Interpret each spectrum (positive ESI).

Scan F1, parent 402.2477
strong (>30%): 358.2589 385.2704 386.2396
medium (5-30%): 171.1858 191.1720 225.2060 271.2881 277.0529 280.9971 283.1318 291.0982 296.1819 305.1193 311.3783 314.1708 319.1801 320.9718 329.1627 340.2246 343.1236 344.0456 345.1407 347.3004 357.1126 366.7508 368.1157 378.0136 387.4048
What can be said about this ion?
Mass differences fit CO2 to 358.2589. Fragments with one fitting formula: 171.1858 C10H23N2+. Elutes at 0.9 min.

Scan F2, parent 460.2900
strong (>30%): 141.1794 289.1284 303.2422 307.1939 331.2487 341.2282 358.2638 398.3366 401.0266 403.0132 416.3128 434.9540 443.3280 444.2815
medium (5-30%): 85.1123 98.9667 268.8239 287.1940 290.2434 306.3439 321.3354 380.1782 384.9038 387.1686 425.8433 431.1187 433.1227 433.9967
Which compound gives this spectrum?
Mass differences fit C5H7NO3 to 331.2487. Elutes at 1.2 min.

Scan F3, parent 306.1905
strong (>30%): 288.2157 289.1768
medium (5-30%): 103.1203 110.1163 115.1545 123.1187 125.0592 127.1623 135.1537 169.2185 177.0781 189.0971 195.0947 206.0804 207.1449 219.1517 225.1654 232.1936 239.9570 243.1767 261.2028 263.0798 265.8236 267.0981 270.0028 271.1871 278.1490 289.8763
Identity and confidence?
No confident match or formula. Elutes at 1.2 min.

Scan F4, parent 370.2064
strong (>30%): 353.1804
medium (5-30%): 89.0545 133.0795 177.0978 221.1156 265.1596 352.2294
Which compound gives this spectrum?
Mass differences fit NH3 to 353.1804. Formula candidates: C15H32NO9+ 0.16. Elutes at 3.7 min.

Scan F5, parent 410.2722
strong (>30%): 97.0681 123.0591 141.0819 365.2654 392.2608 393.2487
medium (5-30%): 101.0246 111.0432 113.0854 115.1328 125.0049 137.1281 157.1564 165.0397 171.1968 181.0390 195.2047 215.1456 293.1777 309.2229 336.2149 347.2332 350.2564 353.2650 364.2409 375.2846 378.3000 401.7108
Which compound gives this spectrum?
Best ion formula, uncertain: C19H40NO8+. A better scan would help confirm this. Elutes at 5.3 min.

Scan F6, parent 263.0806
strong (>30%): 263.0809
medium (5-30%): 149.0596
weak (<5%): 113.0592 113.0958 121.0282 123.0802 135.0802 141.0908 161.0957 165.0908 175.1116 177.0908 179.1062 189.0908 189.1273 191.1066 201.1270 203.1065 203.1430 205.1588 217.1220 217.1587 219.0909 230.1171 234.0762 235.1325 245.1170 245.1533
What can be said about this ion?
Fragments with one fitting formula: 141.0908 C8H13O2+, 123.0802 C8H11O+, 113.0958 C7H13O+, 113.0592 C6H9O2+. Formula candidates: C16H11N2O2+ 0.10. Elutes at 6.5 min.

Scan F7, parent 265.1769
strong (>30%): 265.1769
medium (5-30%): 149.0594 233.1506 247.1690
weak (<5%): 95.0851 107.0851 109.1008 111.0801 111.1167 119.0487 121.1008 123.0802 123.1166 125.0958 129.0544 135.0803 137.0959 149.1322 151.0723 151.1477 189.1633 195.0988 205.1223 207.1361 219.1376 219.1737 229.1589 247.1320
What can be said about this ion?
Mass differences fit CH4O to 233.1506. Fragments with one fitting formula: 151.1477 C11H19+, 129.0544 C6H9O3+, 125.0958 C8H13O+, 123.1166 C9H15+, 111.1167 C8H15+, 111.0801 C7H11O+, 109.1008 C8H13+, 95.0851 C7H11+. Elutes at 6.6 min.

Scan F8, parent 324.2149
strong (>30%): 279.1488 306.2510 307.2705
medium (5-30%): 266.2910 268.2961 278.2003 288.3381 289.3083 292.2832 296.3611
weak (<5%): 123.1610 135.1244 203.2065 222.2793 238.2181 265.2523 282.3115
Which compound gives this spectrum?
Best ion formula, uncertain: C18H30NO4+. A better scan would help confirm this. Elutes at 10.3 min.

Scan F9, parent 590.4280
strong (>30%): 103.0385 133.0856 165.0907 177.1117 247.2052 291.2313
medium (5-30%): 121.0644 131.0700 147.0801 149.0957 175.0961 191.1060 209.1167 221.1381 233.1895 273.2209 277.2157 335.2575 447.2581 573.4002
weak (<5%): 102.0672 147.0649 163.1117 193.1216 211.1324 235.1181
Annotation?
Fragments with one fitting formula: 165.0907 C10H13O2+, 149.0957 C10H13O+, 133.0856 C6H13O3+, 131.0700 C6H11O3+, 121.0644 C8H9O+, 103.0385 C4H7O3+. Commonly read as 133.0856 (polyethylene glycol unit), though other structures fit. Elutes at 11.9 min.

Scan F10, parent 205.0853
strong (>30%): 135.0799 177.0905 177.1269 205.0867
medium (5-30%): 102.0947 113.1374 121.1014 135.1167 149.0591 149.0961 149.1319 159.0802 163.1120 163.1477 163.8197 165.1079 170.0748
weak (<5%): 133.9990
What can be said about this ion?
Best ion formula, uncertain: C12H13O3+. Confidence 0.71. Elutes at 11.9 min.
Peak formulas, by exact mass: m/z 121.1014 C9H13+ (C3O3 lost) | m/z 135.0799 C9H11O+ (C3H2O2 lost) | m/z 149.0591 C9H9O2+ (C3H4O lost) | m/z 149.0961 C10H13O+ (C2O2 lost) | m/z 159.0802 C11H11O+ (CH2O2 lost) | m/z 177.0905 C11H13O2+ (CO lost) | m/z 205.0867 precursor

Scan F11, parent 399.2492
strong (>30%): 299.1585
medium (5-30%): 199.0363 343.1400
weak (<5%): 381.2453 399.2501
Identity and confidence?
Best ion formula, uncertain: C23H36NaO4+. Much of the strong signal is not assigned to this ion. Elutes at 12.1 min.

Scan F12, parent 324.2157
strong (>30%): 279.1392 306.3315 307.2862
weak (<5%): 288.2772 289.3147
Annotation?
Best ion formula, uncertain: C18H30NO4+. Much of the strong signal is not assigned to this ion. Elutes at 12.5 min.

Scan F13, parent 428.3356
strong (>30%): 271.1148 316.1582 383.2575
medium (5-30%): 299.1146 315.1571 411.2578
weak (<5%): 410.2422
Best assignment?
The ion is C24H46NO5+. A better scan would help confirm this. Much of the strong signal is not assigned to this ion. Elutes at 13.5 min.

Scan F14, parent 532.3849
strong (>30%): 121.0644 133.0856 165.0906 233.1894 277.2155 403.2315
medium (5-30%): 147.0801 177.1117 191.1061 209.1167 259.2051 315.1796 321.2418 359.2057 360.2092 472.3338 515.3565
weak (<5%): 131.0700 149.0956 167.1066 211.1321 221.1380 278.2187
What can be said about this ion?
[M+NH4]+ of C28H50O8, probably CC(C)(C)CC(C)(C)c1ccc(OCCOCCOCCOCCOCCOCCOCCO)cc1. Confidence 0.74. Elutes at 13.6 min.
Peak formulas, by exact mass: m/z 121.0644 C8H9O+ | m/z 147.0801 C10H11O+ | m/z 165.0906 C10H13O2+ | m/z 191.1061 C12H15O2+ | m/z 209.1167 C12H17O3+ | m/z 233.1894 C16H25O+ from *CCOc1ccc(C(C)(C)CC(C)(C)C)cc1 | m/z 259.2051 C18H27O+ | m/z 277.2155 C18H29O2+ from *CCOCCOc1ccc(C(C)(C)CC(C)(C)C)cc1 | m/z 315.1796 C16H27O6+ | m/z 359.2057 C18H31O7+ | m/z 403.2315 C20H35O8+ from *c1ccc(OCCOCCOCCOCCOCCOCCOCCO)cc1 | m/z 515.3565 C28H51O8+ (NH3 lost)
Chance of each structure for C28H50O8 [M+NH4]+: CC(C)(C)CC(C)(C)c1ccc(OCCOCCOCCOCCOCCOCCOCCO)cc1 0.74 | something else 0.26

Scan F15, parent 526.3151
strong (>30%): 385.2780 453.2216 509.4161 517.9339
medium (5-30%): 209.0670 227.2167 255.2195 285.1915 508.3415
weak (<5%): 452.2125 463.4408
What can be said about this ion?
The ion is C31H44NO6+. A better scan would help confirm this. Much of the strong signal is not assigned to this ion. Elutes at 14.5 min.

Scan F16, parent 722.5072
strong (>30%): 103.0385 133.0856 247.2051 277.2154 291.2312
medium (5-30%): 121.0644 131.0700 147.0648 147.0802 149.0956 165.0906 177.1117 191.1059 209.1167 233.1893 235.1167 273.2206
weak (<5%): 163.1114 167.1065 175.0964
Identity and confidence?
Fragments with one fitting formula: 149.0956 C10H13O+, 147.0648 C6H11O4+, 133.0856 C6H13O3+, 131.0700 C6H11O3+, 121.0644 C8H9O+, 103.0385 C4H7O3+. Commonly read as 133.0856 (polyethylene glycol unit), though other structures fit. Formula candidates: C41H73NO7P+ 0.29. Elutes at 14.9 min.

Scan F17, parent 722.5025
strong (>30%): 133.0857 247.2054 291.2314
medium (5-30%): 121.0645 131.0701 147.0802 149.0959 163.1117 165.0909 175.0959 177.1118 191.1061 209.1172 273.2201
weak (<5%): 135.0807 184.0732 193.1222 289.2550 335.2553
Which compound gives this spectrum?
[M+NH4]+ of C37H68O12; a weak lead is CCCCCCCCCc1ccc(OCCOCCOCCOCCOCCOCCOCCOCCOCCOCCOCCO)cc1 or something close to it. Confidence 0.53. Elutes at 15.8 min.
Peak formulas, by exact mass: m/z 121.0645 C8H9O+ | m/z 131.0701 C6H11O3+ | m/z 133.0857 C6H13O3+ | m/z 135.0807 C9H11O+ | m/z 147.0802 C10H11O+ | m/z 149.0959 C10H13O+ | m/z 163.1117 C11H15O+ | m/z 165.0909 C10H13O2+ | m/z 175.0959 C8H15O4+ | m/z 177.1118 C8H17O4+ | m/z 191.1061 C12H15O2+ | m/z 193.1222 C12H17O2+ | m/z 209.1172 C12H17O3+ | m/z 247.2054 C17H27O+ | m/z 273.2201 C19H29O+ | m/z 291.2314 C19H31O2+
Chance of each structure for C37H68O12 [M+NH4]+: CCCCCCCCCc1ccc(OCCOCCOCCOCCOCCOCCOCCOCCOCCOCCOCCO)cc1 0.39 | CCCCCCC(C)(C)c1ccc(OCCOCCOCCOCCOCCOCCOCCOCCOCCOCCOCCO)cc1 0.05 | CCC(C)CCC(CC)c1ccc(OCCOCCOCCOCCOCCOCCOCCOCCOCCOCCOCCO)cc1 0.05 | CCCCCC(C)(CC)c1ccc(OCCOCCOCCOCCOCCOCCOCCOCCOCCOCCOCCO)cc1 0.04 | something else 0.47

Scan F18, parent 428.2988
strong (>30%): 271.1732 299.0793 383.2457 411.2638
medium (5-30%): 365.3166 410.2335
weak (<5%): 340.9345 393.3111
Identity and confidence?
The ion is C23H42NO6+. A better scan would help confirm this. Much of the strong signal is not assigned to this ion. Elutes at 16.5 min.

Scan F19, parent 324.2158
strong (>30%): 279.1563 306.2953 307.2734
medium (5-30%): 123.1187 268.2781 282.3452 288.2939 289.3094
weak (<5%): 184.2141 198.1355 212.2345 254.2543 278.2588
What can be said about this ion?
Best ion formula, uncertain: C18H30NO4+. Elutes at 17.9 min.

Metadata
Organism: Homo sapiens
Mass spectrometer: LTQ Orbitrap Velos
Treatment: icMERS-CoV infection
Material: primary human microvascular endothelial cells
Time: 0 h
Extract: MPLEx chloroform phase (lipids)
Method: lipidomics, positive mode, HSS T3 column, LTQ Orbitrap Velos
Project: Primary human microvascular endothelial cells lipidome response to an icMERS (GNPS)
